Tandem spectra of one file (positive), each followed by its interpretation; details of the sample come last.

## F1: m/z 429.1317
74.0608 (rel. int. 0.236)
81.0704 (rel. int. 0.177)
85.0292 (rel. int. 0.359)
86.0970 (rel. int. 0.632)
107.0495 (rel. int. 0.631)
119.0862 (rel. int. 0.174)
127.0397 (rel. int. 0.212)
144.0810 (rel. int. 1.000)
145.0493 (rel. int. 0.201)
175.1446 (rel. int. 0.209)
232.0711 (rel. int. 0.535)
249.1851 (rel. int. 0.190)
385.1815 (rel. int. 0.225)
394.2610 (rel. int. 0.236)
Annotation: Low-mass fragments fit 127.0397 C6H7O3+, 119.0862 C9H11+, 107.0495 C7H7O+, 86.0970 C5H12N+, 85.0292 C4H5O2+, 81.0704 C6H9+, 74.0608 C3H8NO+. Formula: undetermined. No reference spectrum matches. RT 11.2 min.

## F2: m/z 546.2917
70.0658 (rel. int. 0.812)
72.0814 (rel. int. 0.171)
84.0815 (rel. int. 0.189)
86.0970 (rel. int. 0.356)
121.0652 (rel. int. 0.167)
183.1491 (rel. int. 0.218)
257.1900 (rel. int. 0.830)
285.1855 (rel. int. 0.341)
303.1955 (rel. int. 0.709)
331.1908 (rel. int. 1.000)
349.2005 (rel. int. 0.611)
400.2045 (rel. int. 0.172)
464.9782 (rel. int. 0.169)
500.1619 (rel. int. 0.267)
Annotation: The ion is C26H44NO11+. RT 11.2 min.

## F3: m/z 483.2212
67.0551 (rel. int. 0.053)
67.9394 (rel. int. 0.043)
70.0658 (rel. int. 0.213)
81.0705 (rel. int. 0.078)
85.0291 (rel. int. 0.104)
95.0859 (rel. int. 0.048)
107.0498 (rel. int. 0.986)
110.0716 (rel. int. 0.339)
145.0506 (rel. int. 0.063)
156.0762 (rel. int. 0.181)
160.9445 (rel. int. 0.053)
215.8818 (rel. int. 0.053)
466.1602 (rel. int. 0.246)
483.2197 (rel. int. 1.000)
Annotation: Low-mass fragments fit 145.0506 C6H9O4+, 110.0716 C5H8N3+, 107.0498 C7H7O+, 85.0291 C4H5O2+, 81.0705 C6H9+, 70.0658 C4H8N+. Formula: undetermined. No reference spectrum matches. RT 11.3 min.

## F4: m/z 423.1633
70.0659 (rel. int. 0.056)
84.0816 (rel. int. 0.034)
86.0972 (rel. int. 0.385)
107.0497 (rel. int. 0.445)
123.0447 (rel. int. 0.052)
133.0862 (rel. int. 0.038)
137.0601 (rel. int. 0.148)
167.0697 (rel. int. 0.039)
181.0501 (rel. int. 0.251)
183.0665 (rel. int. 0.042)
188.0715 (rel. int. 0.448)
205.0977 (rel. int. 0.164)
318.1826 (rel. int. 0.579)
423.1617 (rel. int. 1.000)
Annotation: Low-mass fragments fit 133.0862 C6H13O3+, 123.0447 C7H7O2+, 107.0497 C7H7O+, 86.0972 C5H12N+, 84.0816 C5H10N+, 70.0659 C4H8N+. Formula: undetermined. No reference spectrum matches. RT 11.3 min.

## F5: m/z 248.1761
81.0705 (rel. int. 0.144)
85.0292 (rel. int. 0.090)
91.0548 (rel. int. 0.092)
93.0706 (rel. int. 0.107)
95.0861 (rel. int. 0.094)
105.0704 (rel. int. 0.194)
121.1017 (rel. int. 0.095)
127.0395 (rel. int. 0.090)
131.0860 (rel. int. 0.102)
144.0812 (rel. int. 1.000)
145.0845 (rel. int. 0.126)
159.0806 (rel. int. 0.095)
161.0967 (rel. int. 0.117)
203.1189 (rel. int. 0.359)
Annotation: Precursor loses C2H7N to 203.1189. Formula candidates: C14H22N3O+, score 0.51. If right, neutral C14H21N3O, [M+H]+. Assuming C14H22N3O+: fragments: 203.1189 C12H15N2O+, 161.0967 C11H13O+, 159.0806 C11H11O+, 144.0812 C10H10N+, 131.0860 C10H11+, 121.1017 C9H13+, 105.0704 C8H9+, 95.0861 C7H11+, 93.0706 C7H9+, 91.0548 C7H7+, 81.0705 C6H9+. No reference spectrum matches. RT 11.2 min.

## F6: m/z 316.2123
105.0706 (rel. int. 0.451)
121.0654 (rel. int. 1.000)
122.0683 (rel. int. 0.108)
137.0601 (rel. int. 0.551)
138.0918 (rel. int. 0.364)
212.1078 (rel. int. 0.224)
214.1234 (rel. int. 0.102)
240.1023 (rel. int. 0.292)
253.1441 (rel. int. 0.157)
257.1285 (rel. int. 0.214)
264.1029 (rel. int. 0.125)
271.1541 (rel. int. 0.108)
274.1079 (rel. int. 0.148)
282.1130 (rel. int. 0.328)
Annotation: Formula candidates: C16H30NO5+, score 0.61. If right, neutral C16H29NO5, [M+H]+. Assuming C16H30NO5+: fragment formulas: 253.1441 C14H21O4+, 214.1234 C14H16NO+, 138.0918 C8H12NO+, 137.0601 C8H9O2+, 121.0654 C8H9O+, 105.0706 C8H9+. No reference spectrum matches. RT 11.3 min.

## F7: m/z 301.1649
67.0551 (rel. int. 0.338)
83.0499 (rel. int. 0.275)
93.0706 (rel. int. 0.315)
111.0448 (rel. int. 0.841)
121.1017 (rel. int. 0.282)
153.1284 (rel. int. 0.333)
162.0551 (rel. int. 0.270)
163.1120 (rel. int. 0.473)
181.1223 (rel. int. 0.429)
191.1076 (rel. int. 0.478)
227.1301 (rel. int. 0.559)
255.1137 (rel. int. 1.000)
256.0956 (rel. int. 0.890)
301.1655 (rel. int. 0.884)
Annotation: Precursor loses C6H12O6 to 121.1017. Low-mass fragments fit 153.1284 C10H17O+, 121.1017 C9H13+, 111.0448 C6H7O2+, 93.0706 C7H9+, 83.0499 C5H7O+, 67.0551 C5H7+. Formula: undetermined. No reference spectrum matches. RT 11.4 min.

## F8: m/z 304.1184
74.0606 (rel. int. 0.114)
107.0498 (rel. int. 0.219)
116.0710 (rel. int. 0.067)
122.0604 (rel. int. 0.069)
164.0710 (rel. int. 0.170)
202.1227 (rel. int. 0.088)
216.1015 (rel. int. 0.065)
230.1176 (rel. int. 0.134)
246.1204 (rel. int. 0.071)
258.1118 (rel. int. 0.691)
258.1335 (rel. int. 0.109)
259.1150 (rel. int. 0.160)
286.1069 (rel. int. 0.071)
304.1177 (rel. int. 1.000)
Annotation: Precursor loses C2H2O3 to 230.1176. Low-mass fragments fit 122.0604 C7H8NO+, 116.0710 C5H10NO2+, 107.0498 C7H7O+, 74.0606 C3H8NO+. Formula: undetermined. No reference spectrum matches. RT 11.2 min.

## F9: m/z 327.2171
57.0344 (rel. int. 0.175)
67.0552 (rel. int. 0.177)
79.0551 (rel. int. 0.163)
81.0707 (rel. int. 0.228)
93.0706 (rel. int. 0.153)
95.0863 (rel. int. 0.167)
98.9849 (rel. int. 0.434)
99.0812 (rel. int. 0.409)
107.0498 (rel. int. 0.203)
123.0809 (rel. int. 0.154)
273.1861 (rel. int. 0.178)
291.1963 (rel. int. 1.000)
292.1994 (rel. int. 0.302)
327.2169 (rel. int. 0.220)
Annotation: Ion C18H31O5+, likely [M+H]+ of C18H30O5; structure open. RT 11.2 min.
Peak assignments: 57.0344 C3H5O+ | 67.0552 C5H7+ | 79.0551 C6H7+ | 81.0707 C6H9+ | 93.0706 C7H9+ | 95.0863 C7H11+ | 99.0812 C6H11O+ | 107.0498 C7H7O+ | 123.0809 C8H11O+ | 273.1861 C18H25O2+ loss of 3 H2O | 291.1963 C18H27O3+ loss of 2 H2O | 327.2169 C18H31O5+ (precursor)

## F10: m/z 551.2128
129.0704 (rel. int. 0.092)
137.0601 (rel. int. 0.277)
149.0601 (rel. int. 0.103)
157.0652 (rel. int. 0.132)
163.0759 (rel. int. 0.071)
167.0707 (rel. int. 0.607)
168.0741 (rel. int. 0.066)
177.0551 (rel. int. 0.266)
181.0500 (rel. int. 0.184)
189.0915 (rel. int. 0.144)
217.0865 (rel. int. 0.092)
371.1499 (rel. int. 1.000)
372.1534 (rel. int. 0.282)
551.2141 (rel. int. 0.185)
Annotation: Ion C27H35O12+, likely [M+H]+ of C27H34O12; structure open. RT 11.4 min.
Possible structures for C27H34O12 [M+H]+ (probability): COc1cc(CC2COC(=O)C2Cc2cc(OC)c(O)c(OC)c2)ccc1OC1OC(CO)C(O)C(O)C1O (in silico) 6% | COc1cc(CC2COC(=O)C2Cc2cc(OC)c(OC3OC(CO)C(O)C(O)C3O)c(OC)c2)ccc1O (in silico) 4% | not listed 90%
Peak assignments: 129.0704 C10H9+ | 137.0601 C8H9O2+ | 149.0601 C9H9O2+ | 157.0652 C11H9O+ | 163.0759 C10H11O2+ | 167.0707 C9H11O3+ | 177.0551 C10H9O3+ | 181.0500 C9H9O4+ | 189.0915 C12H13O2+ | 217.0865 C13H13O3+ | 371.1499 C21H23O6+ | 551.2141 C27H35O12+ (precursor)

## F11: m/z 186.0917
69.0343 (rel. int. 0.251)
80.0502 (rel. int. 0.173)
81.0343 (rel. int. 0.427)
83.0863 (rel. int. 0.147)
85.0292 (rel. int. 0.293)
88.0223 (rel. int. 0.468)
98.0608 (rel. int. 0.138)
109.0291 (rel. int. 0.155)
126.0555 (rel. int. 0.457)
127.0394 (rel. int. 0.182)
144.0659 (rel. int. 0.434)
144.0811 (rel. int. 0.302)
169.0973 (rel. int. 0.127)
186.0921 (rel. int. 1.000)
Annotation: Best ion formula, uncertain: C12H12NO+. RT 11.2 min.

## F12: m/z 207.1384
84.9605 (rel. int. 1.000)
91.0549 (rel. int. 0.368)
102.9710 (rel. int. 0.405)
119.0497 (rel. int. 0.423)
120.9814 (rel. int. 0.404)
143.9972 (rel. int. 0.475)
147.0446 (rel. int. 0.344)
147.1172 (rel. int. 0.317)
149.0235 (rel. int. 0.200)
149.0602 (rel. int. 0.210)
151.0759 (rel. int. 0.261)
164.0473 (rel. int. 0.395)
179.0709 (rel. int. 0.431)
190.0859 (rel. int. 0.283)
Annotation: The ion is C13H19O2+. Much of the strong signal is not assigned to this ion. RT 11.3 min.

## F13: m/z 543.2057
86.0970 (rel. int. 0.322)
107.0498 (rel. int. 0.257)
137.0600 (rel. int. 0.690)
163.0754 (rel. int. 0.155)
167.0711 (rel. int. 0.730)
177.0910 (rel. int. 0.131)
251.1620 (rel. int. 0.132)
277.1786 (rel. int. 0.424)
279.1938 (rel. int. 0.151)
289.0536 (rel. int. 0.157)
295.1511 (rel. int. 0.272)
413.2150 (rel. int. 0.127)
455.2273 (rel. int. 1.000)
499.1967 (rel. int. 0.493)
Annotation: Low-mass fragments fit 107.0498 C7H7O+, 86.0970 C5H12N+. Formula: undetermined. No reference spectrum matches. RT 11.2 min.

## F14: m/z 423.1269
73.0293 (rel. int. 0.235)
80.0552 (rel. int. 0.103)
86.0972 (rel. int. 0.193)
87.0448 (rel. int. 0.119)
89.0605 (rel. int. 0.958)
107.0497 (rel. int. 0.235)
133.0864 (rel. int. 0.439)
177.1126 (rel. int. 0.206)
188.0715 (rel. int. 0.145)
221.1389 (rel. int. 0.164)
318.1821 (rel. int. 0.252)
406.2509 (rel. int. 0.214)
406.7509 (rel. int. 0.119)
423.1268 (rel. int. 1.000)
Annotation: Low-mass fragments fit 133.0864 C6H13O3+, 107.0497 C7H7O+, 89.0605 C4H9O2+, 87.0448 C4H7O2+, 86.0972 C5H12N+, 73.0293 C3H5O2+. Formula: undetermined. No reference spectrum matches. RT 11.2 min.

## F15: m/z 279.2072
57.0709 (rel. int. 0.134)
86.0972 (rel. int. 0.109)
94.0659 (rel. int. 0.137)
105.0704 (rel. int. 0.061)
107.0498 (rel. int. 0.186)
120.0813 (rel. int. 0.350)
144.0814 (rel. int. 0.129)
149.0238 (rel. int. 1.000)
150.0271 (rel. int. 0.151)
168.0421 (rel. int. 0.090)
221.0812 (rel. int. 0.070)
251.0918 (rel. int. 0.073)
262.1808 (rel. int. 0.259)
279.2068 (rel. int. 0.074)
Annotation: Best ion formula, uncertain: C16H27N2O2+. RT 11.3 min.
Peak assignments: 57.0709 C4H9+ | 86.0972 C5H12N+ | 94.0659 C6H8N+ | 105.0704 C8H9+ | 107.0498 C7H7O+ | 120.0813 C8H10N+ | 144.0814 C10H10N+ | 262.1808 C16H24NO2+ loss of NH3 | 279.2068 C16H27N2O2+ (precursor)

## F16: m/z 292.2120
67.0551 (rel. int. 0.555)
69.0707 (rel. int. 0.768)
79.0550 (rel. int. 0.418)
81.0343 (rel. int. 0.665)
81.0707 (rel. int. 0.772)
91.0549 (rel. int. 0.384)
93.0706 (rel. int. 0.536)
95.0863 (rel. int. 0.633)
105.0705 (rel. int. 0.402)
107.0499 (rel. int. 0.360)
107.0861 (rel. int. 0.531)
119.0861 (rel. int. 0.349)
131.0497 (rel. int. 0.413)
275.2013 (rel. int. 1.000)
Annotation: Best ion formula, uncertain: C14H30NO5+. This scan alone may not settle the call. RT 11.4 min.
Peak assignments: 67.0551 C5H7+ | 69.0707 C5H9+ | 79.0550 C6H7+ | 81.0343 C5H5O+ | 81.0707 C6H9+ | 91.0549 C7H7+ | 93.0706 C7H9+ | 95.0863 C7H11+ | 105.0705 C8H9+ | 107.0499 C7H7O+ | 107.0861 C8H11+ | 119.0861 C9H11+ | 131.0497 C9H7O+

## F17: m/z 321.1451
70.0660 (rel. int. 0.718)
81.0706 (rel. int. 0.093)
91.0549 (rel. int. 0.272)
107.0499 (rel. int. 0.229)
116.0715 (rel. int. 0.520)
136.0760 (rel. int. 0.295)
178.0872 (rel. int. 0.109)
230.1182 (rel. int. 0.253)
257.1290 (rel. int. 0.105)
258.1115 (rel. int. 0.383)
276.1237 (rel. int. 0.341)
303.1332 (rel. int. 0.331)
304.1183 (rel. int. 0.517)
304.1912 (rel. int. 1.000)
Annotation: Best ion formula, uncertain: C16H21N2O5+. Class: Carboxylic acids and derivatives. RT 11.2 min.
Peak assignments: 70.0660 C4H8N+ | 81.0706 C6H9+ | 91.0549 C7H7+ | 107.0499 C7H7O+ | 116.0715 C5H10NO2+ | 136.0760 C8H10NO+ | 178.0872 C10H12NO2+ | 230.1182 C14H16NO2+ loss of C2H5NO3 | 257.1290 C15H17N2O2+ loss of CH2O2 + H2O | 276.1237 C15H18NO4+ loss of CH3NO

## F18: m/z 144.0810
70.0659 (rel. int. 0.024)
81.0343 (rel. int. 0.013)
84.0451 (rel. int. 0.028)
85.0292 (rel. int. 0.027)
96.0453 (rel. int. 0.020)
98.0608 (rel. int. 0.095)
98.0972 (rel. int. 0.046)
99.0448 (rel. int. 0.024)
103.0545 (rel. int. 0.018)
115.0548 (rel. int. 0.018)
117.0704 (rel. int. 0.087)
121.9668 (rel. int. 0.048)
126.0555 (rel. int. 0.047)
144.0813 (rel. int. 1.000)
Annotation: Best ion formula, uncertain: C10H10N+. RT 11.1 min.

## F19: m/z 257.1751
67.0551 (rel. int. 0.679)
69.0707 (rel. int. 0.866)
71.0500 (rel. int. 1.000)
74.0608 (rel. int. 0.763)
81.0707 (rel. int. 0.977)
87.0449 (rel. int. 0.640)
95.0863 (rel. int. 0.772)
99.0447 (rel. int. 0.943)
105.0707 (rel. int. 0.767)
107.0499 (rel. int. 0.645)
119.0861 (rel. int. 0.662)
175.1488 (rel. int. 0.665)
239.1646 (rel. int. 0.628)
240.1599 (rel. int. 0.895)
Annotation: Ion C14H25O4+, likely [M+H]+ of C14H24O4; structure open. RT 11.3 min.
Peak assignments: 67.0551 C5H7+ | 69.0707 C5H9+ | 71.0500 C4H7O+ | 81.0707 C6H9+ | 87.0449 C4H7O2+ | 95.0863 C7H11+ | 99.0447 C5H7O2+ | 105.0707 C8H9+ | 107.0499 C7H7O+ | 119.0861 C9H11+ | 175.1488 C13H19+ loss of CH6O4 | 239.1646 C14H23O3+ loss of H2O

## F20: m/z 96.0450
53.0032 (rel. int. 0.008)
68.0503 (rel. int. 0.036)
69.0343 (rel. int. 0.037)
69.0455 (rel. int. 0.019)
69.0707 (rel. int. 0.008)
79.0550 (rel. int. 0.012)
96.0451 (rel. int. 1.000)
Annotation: Best ion formula, uncertain: C5H6NO+. RT 11.2 min.
Peak assignments: 53.0032 C3HO+ loss of C2H5N | 68.0503 C4H6N+ loss of CO | 69.0343 C4H5O+ loss of HCN | 96.0451 C5H6NO+ (precursor)

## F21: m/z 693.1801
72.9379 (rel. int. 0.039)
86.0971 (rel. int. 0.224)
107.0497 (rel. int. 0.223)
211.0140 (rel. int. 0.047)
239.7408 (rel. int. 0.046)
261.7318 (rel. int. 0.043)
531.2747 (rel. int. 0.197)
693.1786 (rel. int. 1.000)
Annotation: Low-mass fragments fit 107.0497 C7H7O+, 86.0971 C5H12N+. Formula: undetermined. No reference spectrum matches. RT 11.2 min.

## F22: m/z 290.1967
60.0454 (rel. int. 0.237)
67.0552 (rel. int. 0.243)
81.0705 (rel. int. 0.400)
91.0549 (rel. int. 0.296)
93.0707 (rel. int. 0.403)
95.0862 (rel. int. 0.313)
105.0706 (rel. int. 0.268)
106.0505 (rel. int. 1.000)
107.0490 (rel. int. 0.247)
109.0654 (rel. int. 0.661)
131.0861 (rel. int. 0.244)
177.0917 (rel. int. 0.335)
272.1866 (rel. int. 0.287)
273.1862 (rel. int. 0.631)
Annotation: Best ion formula, uncertain: C14H28NO5+. RT 11.3 min.
Peak assignments: 60.0454 C2H6NO+ | 67.0552 C5H7+ | 81.0705 C6H9+ | 91.0549 C7H7+ | 93.0707 C7H9+ | 95.0862 C7H11+ | 105.0706 C8H9+ | 106.0505 C3H8NO3+ | 107.0490 C7H7O+ | 109.0654 C7H9O+ | 131.0861 C10H11+ | 177.0917 C11H13O2+ | 272.1866 C14H26NO4+ loss of H2O

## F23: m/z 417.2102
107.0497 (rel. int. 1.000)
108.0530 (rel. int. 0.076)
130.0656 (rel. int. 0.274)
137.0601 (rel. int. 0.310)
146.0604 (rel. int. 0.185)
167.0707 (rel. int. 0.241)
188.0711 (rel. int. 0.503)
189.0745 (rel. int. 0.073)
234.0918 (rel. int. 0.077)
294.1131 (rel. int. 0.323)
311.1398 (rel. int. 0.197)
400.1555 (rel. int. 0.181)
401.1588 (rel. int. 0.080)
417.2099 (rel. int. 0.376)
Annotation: Low-mass fragments fit 146.0604 C9H8NO+, 130.0656 C9H8N+, 107.0497 C7H7O+. Formula: undetermined. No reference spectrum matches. RT 11.3 min.

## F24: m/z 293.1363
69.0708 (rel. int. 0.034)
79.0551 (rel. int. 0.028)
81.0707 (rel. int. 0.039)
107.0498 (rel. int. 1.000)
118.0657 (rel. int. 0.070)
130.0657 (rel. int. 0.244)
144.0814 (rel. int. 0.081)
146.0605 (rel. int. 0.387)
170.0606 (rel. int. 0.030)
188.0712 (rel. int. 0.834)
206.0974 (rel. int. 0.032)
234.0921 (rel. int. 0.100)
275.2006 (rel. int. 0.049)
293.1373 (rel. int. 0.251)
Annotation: The ion is C14H22NaO5+. This scan alone may not settle the call. Much of the strong signal is not assigned to this ion. RT 11.3 min.

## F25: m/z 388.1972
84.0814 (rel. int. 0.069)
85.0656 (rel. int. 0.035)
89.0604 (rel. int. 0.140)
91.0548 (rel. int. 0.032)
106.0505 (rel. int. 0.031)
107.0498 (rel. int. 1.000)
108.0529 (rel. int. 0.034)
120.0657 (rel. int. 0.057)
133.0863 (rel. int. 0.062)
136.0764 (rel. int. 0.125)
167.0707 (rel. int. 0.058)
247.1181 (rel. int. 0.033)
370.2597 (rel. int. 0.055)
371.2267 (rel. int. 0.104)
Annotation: Ion C18H30NO8+, likely [M+NH4]+ of C18H26O8; structure open. RT 11.2 min.
Peak assignments: 89.0604 C4H9O2+ | 107.0498 C7H7O+ | 133.0863 C6H13O3+ | 167.0707 C9H11O3+

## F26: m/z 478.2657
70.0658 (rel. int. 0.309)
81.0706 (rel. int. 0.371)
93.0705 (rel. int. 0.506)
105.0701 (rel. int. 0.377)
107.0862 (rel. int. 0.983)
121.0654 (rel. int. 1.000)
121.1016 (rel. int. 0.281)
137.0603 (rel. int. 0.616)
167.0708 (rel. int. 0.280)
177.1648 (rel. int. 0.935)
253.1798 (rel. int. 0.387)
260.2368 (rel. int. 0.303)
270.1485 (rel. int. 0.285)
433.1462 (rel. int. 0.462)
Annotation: Best ion formula, uncertain: C22H40NO10+. This scan alone may not settle the call. RT 11.2 min.
Peak assignments: 81.0706 C6H9+ | 93.0705 C7H9+ | 105.0701 C8H9+ | 107.0862 C8H11+ | 121.0654 C8H9O+ | 121.1016 C9H13+ | 137.0603 C8H9O2+ | 167.0708 C9H11O3+ | 177.1648 C13H21+ | 270.1485 C14H22O5+•

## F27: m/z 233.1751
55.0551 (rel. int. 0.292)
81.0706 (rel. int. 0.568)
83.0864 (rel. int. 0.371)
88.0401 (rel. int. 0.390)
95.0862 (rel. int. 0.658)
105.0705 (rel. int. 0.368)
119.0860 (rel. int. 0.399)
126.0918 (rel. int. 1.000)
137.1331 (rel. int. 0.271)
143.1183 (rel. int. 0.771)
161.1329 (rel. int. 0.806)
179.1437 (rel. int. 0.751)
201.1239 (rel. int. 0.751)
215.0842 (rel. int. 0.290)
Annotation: Precursor loses 3 H2O to 179.1437. Low-mass fragments fit 83.0864 C6H11+. Formula: undetermined. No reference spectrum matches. RT 11.3 min.

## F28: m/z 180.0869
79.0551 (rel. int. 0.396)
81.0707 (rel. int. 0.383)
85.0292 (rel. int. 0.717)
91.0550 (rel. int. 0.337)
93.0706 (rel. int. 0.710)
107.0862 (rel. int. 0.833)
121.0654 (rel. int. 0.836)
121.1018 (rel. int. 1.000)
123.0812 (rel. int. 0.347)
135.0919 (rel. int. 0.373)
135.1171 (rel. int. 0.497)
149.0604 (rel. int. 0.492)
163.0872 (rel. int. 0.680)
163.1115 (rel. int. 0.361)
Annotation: The ion is C6H14NO5+. Another ion of the same compound would help confirm this. Much of the strong signal is not assigned to this ion. RT 11.3 min.

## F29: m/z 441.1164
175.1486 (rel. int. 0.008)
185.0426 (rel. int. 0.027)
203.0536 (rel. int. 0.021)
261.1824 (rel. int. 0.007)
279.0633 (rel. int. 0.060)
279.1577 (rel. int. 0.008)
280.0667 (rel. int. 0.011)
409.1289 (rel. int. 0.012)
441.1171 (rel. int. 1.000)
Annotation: Ion C21H22NaO9+, likely [M+Na]+ of C21H22O9; structure open. RT 11.2 min.

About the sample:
Source: Cyrtopodium glutiniferum
Instrument: Q Exactive Plus
Preparation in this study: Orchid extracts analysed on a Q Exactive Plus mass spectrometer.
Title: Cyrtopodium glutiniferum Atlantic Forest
